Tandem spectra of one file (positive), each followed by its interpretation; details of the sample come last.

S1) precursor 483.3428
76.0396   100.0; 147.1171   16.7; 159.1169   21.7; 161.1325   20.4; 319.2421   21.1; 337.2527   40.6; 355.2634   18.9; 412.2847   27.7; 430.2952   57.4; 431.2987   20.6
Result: Likely glycohyocholic acid, CC(CCC(=O)NCC(=O)O)C1CCC2C3C(O)C(O)C4CC(O)CCC4(C)C3CCC12C or a close isomer (C26H43NO6, [M+NH4]+). Class: Steroids and steroid derivatives. Estimated probability 0.78. Eluted at 3.6 min.
Possible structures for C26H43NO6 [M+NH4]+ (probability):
  glycohyocholic acid, CC(CCC(=O)NCC(=O)O)C1CCC2C3C(O)C(O)C4CC(O)CCC4(C)C3CCC12C (0.42)
  CC(CCC(=O)NCC(=O)O)C1CCC2C3(O)CCC4CC(O)CCC4(C)C3CC(O)C12C (0.06)
  CC(CCC(=O)NCC(=O)O)C1CCC2C3CC(O)C4(O)CC(O)CCC4(C)C3CCC12C (0.05)
  none of these (0.47)
Peaks:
  430.2952 C26H40NO4+ (2 H2O + NH3 lost)
  412.2847 C26H38NO3+ (H9NO3 lost)
  355.2634 C24H35O2+ (C2H12N2O4 lost)
  337.2527 C24H33O+ (C2H14N2O5 lost)
  319.2421 C24H31+ (C2H16N2O6 lost)
  161.1325 C12H17+
  159.1169 C12H15+
  147.1171 C11H15+
  76.0396 C2H6NO2+

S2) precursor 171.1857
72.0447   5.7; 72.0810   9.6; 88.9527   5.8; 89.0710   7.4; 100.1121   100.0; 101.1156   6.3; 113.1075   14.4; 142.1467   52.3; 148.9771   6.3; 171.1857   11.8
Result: Ion C10H23N2+, likely [M+H]+ of C10H22N2; structure open. Estimated probability 0.89. Eluted at 3.1 min.
Possible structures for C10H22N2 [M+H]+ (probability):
  N,N,N',N'-tetraethylethene-1,2-diamine, CCN(C=CN(CC)CC)CC (0.17)
  none of these (0.83)
Peaks:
  171.1857 C10H23N2+ precursor
  113.1075 C6H13N2+ (C4H10 lost)
  100.1121 C6H14N+ (C4H9N lost)
  72.0810 C4H10N+ (C6H13N lost)

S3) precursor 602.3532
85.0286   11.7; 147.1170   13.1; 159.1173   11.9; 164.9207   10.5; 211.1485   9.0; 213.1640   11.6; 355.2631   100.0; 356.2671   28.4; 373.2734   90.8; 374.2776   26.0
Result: Ion C30H52NO11+, likely [M+NH4]+ of C30H48O11; structure open. Eluted at 3.8 min.

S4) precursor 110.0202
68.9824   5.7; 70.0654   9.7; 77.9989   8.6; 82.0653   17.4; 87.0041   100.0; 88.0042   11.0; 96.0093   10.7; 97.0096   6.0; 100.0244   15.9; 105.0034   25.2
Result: Reads as magnesium adduct ion (MgC2H4N3O+). Estimated probability 0.91. Eluted at 2.9 min.

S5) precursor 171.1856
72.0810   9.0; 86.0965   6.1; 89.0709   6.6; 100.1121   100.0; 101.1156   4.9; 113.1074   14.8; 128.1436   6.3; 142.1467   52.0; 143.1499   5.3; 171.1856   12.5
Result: Ion C10H23N2+, likely [M+H]+ of C10H22N2; structure open. Estimated probability 0.89. Eluted at 3.5 min.
Possible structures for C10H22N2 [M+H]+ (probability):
  N,N,N',N'-tetraethylethene-1,2-diamine, CCN(C=CN(CC)CC)CC (0.17)
  none of these (0.83)
Peaks:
  171.1856 C10H23N2+ precursor
  128.1436 C8H18N+ (C2H5N lost)
  113.1074 C6H13N2+ (C4H10 lost)
  100.1121 C6H14N+ (C4H9N lost)
  86.0965 C5H12N+ (C5H11N lost)
  72.0810 C4H10N+ (C6H13N lost)

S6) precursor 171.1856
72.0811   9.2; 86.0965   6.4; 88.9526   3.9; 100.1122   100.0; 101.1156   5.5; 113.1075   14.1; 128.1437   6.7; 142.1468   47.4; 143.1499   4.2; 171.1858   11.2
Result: Ion C10H23N2+, likely [M+H]+ of C10H22N2; structure open. Estimated probability 0.89. Eluted at 3.9 min.
Possible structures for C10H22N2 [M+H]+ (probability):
  N,N,N',N'-tetraethylethene-1,2-diamine, CCN(C=CN(CC)CC)CC (0.17)
  none of these (0.83)
Peaks:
  171.1858 C10H23N2+ precursor
  128.1437 C8H18N+ (C2H5N lost)
  113.1075 C6H13N2+ (C4H10 lost)
  100.1122 C6H14N+ (C4H9N lost)
  86.0965 C5H12N+ (C5H11N lost)
  72.0811 C4H10N+ (C6H13N lost)

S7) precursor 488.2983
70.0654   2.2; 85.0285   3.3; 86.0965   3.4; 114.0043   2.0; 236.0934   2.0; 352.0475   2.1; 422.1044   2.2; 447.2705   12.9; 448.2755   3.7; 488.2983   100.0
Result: The ion is C26H43NNaO6+. This ion alone may not settle the call. Eluted at 3.7 min.

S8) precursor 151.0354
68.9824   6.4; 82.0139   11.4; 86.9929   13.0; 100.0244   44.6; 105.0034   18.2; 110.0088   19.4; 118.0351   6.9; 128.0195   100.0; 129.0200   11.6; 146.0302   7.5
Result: Reads as magnesium adduct ion (MgC5H7N2O2+). Estimated probability 0.79. Eluted at 3.2 min.

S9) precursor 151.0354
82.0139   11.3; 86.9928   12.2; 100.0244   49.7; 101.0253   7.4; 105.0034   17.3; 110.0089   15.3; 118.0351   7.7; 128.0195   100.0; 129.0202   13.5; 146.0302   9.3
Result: Reads as magnesium adduct ion (MgC5H7N2O2+). Estimated probability 0.79. Eluted at 4.2 min.

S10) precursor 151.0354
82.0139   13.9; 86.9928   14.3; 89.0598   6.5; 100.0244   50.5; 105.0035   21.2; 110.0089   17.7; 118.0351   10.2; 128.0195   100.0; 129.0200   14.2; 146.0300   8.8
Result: Reads as magnesium adduct ion (MgC5H7N2O2+). Estimated probability 0.79. Eluted at 4.4 min.

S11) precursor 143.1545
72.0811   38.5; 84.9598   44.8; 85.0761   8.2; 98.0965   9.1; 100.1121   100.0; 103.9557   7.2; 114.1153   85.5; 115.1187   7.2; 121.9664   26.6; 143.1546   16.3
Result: Ion C8H19N2+, likely [M+H]+ of C8H18N2; structure open. Estimated probability 0.74. Eluted at 4.4 min.
Peaks:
  143.1546 C8H19N2+ precursor
  100.1121 C6H14N+ (C2H5N lost)
  98.0965 C6H12N+ (C2H7N lost)
  85.0761 C4H9N2+ (C4H10 lost)
  72.0811 C4H10N+ (C4H9N lost)

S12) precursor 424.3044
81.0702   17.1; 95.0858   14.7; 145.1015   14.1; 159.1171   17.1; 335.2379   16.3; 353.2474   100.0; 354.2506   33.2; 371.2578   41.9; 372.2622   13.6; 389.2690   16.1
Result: Ion C24H42NO5+, likely [M+NH4]+ of C24H38O5; structure open. Class: Steroids and steroid derivatives. Estimated probability 0.83. Eluted at 3.5 min.
Possible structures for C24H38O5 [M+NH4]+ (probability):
  3beta,7alpha,12alpha-Trihydroxychol-5-en-24-oic Acid, CC(CCC(=O)O)C1CCC2C3C(O)C=C4CC(O)CCC4(C)C3CC(O)C12C (0.35)
  none of these (0.65)
Peaks:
  389.2690 C24H37O4+ (H2O + NH3 lost)
  371.2578 C24H35O3+ (2 H2O + NH3 lost)
  353.2474 C24H33O2+ (H9NO3 lost)
  335.2379 C24H31O+ (H11NO4 lost)
  159.1171 C12H15+
  145.1015 C11H13+
  95.0858 C7H11+
  81.0702 C6H9+

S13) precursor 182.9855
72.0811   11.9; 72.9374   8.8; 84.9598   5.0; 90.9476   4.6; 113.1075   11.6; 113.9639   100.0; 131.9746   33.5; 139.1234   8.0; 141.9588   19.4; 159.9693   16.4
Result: Reads as inorganic or metal-containing ion. Estimated probability 0.80. Eluted at 4.4 min.

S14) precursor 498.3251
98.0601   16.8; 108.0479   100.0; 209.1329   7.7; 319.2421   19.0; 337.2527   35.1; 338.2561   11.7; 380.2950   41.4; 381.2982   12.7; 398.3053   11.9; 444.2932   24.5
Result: Tentatively CC(CCC(=O)NCCS(C)=O)C1CCC2C3C(O)CC4CC(O)CCC4(C)C3CC(O)C12C (C27H47NO5S, [M+H]+). Class: Steroids and steroid derivatives. Estimated probability 0.56. Eluted at 3.8 min.
Possible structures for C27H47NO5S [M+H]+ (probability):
  CC(CCC(=O)NCCS(C)=O)C1CCC2C3C(O)CC4CC(O)CCC4(C)C3CC(O)C12C (0.56)
  none of these (0.44)
Peaks:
  444.2932 C27H42NO2S+ (3 H2O lost)
  398.3053 C26H40NO2+ (CH8O3S lost)
  380.2950 C26H38NO+ (CH10O4S lost)
  337.2527 C24H33O+ (C3H15NO4S lost)
  319.2421 C24H31+ (C3H17NO5S lost)
  209.1329 C16H17+
  108.0479 C3H10NOS+
  98.0601 C5H8NO+

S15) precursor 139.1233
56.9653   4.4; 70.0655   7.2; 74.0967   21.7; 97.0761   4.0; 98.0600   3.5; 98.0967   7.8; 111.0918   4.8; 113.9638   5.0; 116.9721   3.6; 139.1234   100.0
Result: Tentative composition C8H15N2+. The call may need more than this one scan. Estimated probability 0.73. Eluted at 4.2 min.
Peaks:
  139.1234 C8H15N2+ precursor
  111.0918 C6H11N2+ (C2H4 lost)
  98.0967 C6H12N+ (C2H3N lost)
  97.0761 C5H9N2+ (C3H6 lost)
  74.0967 C4H12N+ (C4H3N lost)
  70.0655 C4H8N+ (C4H7N lost)

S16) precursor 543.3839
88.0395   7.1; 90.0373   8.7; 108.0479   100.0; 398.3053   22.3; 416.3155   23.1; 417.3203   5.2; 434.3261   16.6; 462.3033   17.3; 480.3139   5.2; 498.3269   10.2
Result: Tentative composition C29H55N2O5S+. Estimated probability 0.67. Eluted at 3.5 min.
Peaks:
  498.3269 C27H48NO5S+ (C2H7N lost)
  480.3139 C27H46NO4S+ (C2H9NO lost)
  462.3033 C27H44NO3S+ (C2H11NO2 lost)
  434.3261 C26H44NO4+ (C3H11NOS lost)
  416.3155 C26H42NO3+ (C3H13NO2S lost)
  398.3053 C26H40NO2+ (C3H15NO3S lost)
  108.0479 C3H10NOS+
  90.0373 C3H8NS+
  88.0395 C3H6NO2+

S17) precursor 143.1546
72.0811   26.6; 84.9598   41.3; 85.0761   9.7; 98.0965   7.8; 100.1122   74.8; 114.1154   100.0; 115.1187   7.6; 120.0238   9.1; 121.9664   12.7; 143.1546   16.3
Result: Ion C8H19N2+, likely [M+H]+ of C8H18N2; structure open. Estimated probability 0.74. Eluted at 3.7 min.
Peaks:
  143.1546 C8H19N2+ precursor
  100.1122 C6H14N+ (C2H5N lost)
  98.0965 C6H12N+ (C2H7N lost)
  85.0761 C4H9N2+ (C4H10 lost)
  72.0811 C4H10N+ (C4H9N lost)

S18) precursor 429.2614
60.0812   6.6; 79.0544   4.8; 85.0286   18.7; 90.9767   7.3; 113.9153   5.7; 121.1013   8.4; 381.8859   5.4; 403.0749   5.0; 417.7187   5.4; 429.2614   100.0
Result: The ion is C24H38NaO5+. This ion alone may not settle the call. Eluted at 4.0 min.

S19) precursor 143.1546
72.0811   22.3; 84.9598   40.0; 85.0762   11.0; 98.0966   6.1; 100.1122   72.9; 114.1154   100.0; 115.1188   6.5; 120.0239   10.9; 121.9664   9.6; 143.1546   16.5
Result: Ion C8H19N2+, likely [M+H]+ of C8H18N2; structure open. Estimated probability 0.74. Eluted at 3.4 min.
Peaks:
  143.1546 C8H19N2+ precursor
  100.1122 C6H14N+ (C2H5N lost)
  98.0966 C6H12N+ (C2H7N lost)
  85.0762 C4H9N2+ (C4H10 lost)
  72.0811 C4H10N+ (C4H9N lost)

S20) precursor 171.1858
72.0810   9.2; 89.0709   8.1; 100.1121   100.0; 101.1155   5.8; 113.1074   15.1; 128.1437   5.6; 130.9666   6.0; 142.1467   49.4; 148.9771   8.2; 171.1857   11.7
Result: Ion C10H23N2+, likely [M+H]+ of C10H22N2; structure open. Estimated probability 0.89. Eluted at 2.9 min.
Possible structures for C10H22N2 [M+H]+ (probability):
  N,N,N',N'-tetraethylethene-1,2-diamine, CCN(C=CN(CC)CC)CC (0.17)
  none of these (0.83)
Peaks:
  171.1857 C10H23N2+ precursor
  128.1437 C8H18N+ (C2H5N lost)
  113.1074 C6H13N2+ (C4H10 lost)
  100.1121 C6H14N+ (C4H9N lost)
  72.0810 C4H10N+ (C6H13N lost)

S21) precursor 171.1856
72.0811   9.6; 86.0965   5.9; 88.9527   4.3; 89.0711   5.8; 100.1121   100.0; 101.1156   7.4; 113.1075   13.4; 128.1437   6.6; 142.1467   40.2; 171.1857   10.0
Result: Ion C10H23N2+, likely [M+H]+ of C10H22N2; structure open. Estimated probability 0.89. Eluted at 4.3 min.
Possible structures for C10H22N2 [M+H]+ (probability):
  N,N,N',N'-tetraethylethene-1,2-diamine, CCN(C=CN(CC)CC)CC (0.17)
  none of these (0.83)
Peaks:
  171.1857 C10H23N2+ precursor
  128.1437 C8H18N+ (C2H5N lost)
  113.1075 C6H13N2+ (C4H10 lost)
  100.1121 C6H14N+ (C4H9N lost)
  86.0965 C5H12N+ (C5H11N lost)
  72.0811 C4H10N+ (C6H13N lost)

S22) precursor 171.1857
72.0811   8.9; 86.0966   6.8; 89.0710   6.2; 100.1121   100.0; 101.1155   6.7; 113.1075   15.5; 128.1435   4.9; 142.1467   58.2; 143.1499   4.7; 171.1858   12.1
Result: Ion C10H23N2+, likely [M+H]+ of C10H22N2; structure open. Estimated probability 0.89. Eluted at 3.7 min.
Possible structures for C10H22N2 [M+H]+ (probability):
  N,N,N',N'-tetraethylethene-1,2-diamine, CCN(C=CN(CC)CC)CC (0.17)
  none of these (0.83)
Peaks:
  171.1858 C10H23N2+ precursor
  128.1435 C8H18N+ (C2H5N lost)
  113.1075 C6H13N2+ (C4H10 lost)
  100.1121 C6H14N+ (C4H9N lost)
  86.0966 C5H12N+ (C5H11N lost)
  72.0811 C4H10N+ (C6H13N lost)

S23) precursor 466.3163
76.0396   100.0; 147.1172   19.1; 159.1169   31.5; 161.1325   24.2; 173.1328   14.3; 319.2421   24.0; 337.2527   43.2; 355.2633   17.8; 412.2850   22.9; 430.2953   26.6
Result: Tentatively glycohyocholic acid, CC(CCC(=O)NCC(=O)O)C1CCC2C3C(O)C(O)C4CC(O)CCC4(C)C3CCC12C (C26H43NO6, [M+H]+). Class: Steroids and steroid derivatives. Estimated probability 0.67. Eluted at 3.6 min.
Possible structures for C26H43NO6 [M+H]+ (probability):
  glycohyocholic acid, CC(CCC(=O)NCC(=O)O)C1CCC2C3C(O)C(O)C4CC(O)CCC4(C)C3CCC12C (0.67)
  none of these (0.33)
Peaks:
  430.2953 C26H40NO4+ (2 H2O lost)
  412.2850 C26H38NO3+ (3 H2O lost)
  355.2633 C24H35O2+ (C2H9NO4 lost)
  337.2527 C24H33O+ (C2H11NO5 lost)
  319.2421 C24H31+ (C2H13NO6 lost)
  173.1328 C13H17+
  161.1325 C12H17+
  159.1169 C12H15+
  147.1172 C11H15+
  76.0396 C2H6NO2+

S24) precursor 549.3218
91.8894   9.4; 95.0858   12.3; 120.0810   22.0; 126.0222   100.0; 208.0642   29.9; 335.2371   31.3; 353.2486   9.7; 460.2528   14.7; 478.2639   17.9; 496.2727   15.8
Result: Ion C26H49N2O8S+, likely [M+NH4]+ of C26H45NO8S; structure open. A better scan would help confirm this. Estimated probability 0.72. Eluted at 3.1 min.
Possible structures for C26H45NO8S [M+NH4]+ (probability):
  CC(CCC(=O)NCCS(=O)(=O)O)C1CCC2(O)C3C(O)CC4CC(O)CC(O)C4(C)C3CCC12C (0.10)
  CC(CCC(=O)NCCS(=O)(=O)O)C1CCC2C3C(O)CC4C(O)C(O)CCC4(C)C3CC(O)C12C (0.06)
  CCC12CCC(O)CC1C(O)C(O)C1C3CCC(C(C)CCC(=O)NCCS(=O)(=O)O)C3C(O)CC12 (0.05)
  CC(CC(O)C(=O)NCCS(=O)(=O)O)C1CC(O)C2C3C(O)CC4CC(O)CCC4(C)C3CCC12C (0.05)
  none of these (0.74)
Peaks:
  496.2727 C26H42NO6S+ (2 H2O + NH3 lost)
  478.2639 C26H40NO5S+ (H9NO3 lost)
  460.2528 C26H38NO4S+ (H11NO4 lost)
  208.0642 C7H14NO4S+
  126.0222 C2H8NO3S+
  120.0810 C8H10N+
  95.0858 C7H11+

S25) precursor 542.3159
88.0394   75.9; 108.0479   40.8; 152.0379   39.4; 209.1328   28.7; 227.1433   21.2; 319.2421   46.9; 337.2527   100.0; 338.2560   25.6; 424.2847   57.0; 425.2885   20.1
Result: Ion C28H48NO7S+, likely [M+H]+ of C28H47NO7S; structure open. Class: Steroids and steroid derivatives. Estimated probability 0.90. Eluted at 3.7 min.
Possible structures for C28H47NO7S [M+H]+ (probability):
  CC(CCC(=O)NC(CS(C)=O)C(=O)O)C1CCC2C3C(O)CC4CC(O)CCC4(C)C3CC(O)C12C (in silico) (0.15)
  none of these (0.85)
Peaks:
  424.2847 C27H38NO3+ (CH10O4S lost)
  227.1433 C16H19O+
  209.1328 C16H17+
  152.0379 C4H10NO3S+
  108.0479 C3H10NOS+
  88.0394 C3H6NO2+

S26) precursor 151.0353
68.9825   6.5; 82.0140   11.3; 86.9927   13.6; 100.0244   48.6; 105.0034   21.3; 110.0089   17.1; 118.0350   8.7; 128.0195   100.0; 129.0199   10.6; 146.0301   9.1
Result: Reads as magnesium adduct ion (MgC5H7N2O2+). Estimated probability 0.79. Eluted at 3.0 min.

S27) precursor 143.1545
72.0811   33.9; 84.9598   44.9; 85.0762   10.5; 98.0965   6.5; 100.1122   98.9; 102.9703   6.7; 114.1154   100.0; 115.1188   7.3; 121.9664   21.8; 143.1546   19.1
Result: Ion C8H19N2+, likely [M+H]+ of C8H18N2; structure open. Estimated probability 0.74. Eluted at 4.1 min.
Peaks:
  143.1546 C8H19N2+ precursor
  100.1122 C6H14N+ (C2H5N lost)
  98.0965 C6H12N+ (C2H7N lost)
  85.0762 C4H9N2+ (C4H10 lost)
  72.0811 C4H10N+ (C4H9N lost)

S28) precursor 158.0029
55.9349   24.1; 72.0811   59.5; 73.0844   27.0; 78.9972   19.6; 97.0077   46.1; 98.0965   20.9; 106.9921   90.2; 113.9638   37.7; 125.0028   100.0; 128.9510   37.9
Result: Unassigned. Eluted at 3.1 min.

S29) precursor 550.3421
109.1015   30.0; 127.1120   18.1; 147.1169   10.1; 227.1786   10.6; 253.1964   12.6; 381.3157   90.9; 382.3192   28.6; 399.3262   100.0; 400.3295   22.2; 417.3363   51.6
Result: Tentative composition C27H52NO8S+. Eluted at 4.2 min.

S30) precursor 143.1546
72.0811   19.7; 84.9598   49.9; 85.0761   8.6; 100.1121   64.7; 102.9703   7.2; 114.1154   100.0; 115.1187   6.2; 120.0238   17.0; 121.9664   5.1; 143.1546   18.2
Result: Ion C8H19N2+, likely [M+H]+ of C8H18N2; structure open. Estimated probability 0.74. Eluted at 3.0 min.
Peaks:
  143.1546 C8H19N2+ precursor
  100.1121 C6H14N+ (C2H5N lost)
  85.0761 C4H9N2+ (C4H10 lost)
  72.0811 C4H10N+ (C4H9N lost)

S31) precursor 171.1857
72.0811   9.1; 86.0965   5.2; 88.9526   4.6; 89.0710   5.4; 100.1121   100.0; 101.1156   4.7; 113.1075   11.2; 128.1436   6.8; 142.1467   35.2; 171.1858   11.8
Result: Ion C10H23N2+, likely [M+H]+ of C10H22N2; structure open. Estimated probability 0.89. Eluted at 4.5 min.
Possible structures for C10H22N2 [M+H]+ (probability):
  N,N,N',N'-tetraethylethene-1,2-diamine, CCN(C=CN(CC)CC)CC (0.17)
  none of these (0.83)
Peaks:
  171.1858 C10H23N2+ precursor
  128.1436 C8H18N+ (C2H5N lost)
  113.1075 C6H13N2+ (C4H10 lost)
  100.1121 C6H14N+ (C4H9N lost)
  86.0965 C5H12N+ (C5H11N lost)
  72.0811 C4H10N+ (C6H13N lost)

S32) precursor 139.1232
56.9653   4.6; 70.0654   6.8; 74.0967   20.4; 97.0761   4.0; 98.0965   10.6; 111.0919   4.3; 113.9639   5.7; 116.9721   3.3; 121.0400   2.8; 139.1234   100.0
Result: Tentative composition C8H15N2+. The call may need more than this one scan. Estimated probability 0.73. Eluted at 4.4 min.
Peaks:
  139.1234 C8H15N2+ precursor
  111.0919 C6H11N2+ (C2H4 lost)
  98.0965 C6H12N+ (C2H3N lost)
  97.0761 C5H9N2+ (C3H6 lost)
  74.0967 C4H12N+ (C4H3N lost)
  70.0654 C4H8N+ (C4H7N lost)

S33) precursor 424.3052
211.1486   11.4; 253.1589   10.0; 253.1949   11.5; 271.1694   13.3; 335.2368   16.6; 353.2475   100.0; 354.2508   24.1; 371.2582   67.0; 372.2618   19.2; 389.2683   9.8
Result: Likely 3-Dehydrocholic acid, CC(CCC(=O)O)C1CCC2C3C(O)CC4CC(=O)CCC4(C)C3CC(O)C12C or a close isomer (C24H38O5, [M+NH4]+). Estimated probability 0.84. Eluted at 3.9 min.
Possible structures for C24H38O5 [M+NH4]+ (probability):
  3-Dehydrocholic acid, CC(CCC(=O)O)C1CCC2C3C(O)CC4CC(=O)CCC4(C)C3CC(O)C12C (0.38)
  none of these (0.62)
Peaks:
  389.2683 C24H37O4+ (H2O + NH3 lost)
  371.2582 C24H35O3+ (2 H2O + NH3 lost)
  353.2475 C24H33O2+ (H9NO3 lost)
  335.2368 C24H31O+ (H11NO4 lost)
  211.1486 C16H19+

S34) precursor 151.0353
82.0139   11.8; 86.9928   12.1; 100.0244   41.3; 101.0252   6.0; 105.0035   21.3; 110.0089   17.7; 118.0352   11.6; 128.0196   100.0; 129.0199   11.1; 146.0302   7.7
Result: Reads as magnesium adduct ion (MgC5H7N2O2+). Estimated probability 0.79. Eluted at 3.8 min.

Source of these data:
Species: Mus musculus
MS platform: Q Exactive
Preparation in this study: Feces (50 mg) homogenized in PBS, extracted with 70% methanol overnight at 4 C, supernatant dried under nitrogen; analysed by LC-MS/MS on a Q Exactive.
This injection: material: feces
Dataset: Mono-Colonized GF Reporter Mice
Accession: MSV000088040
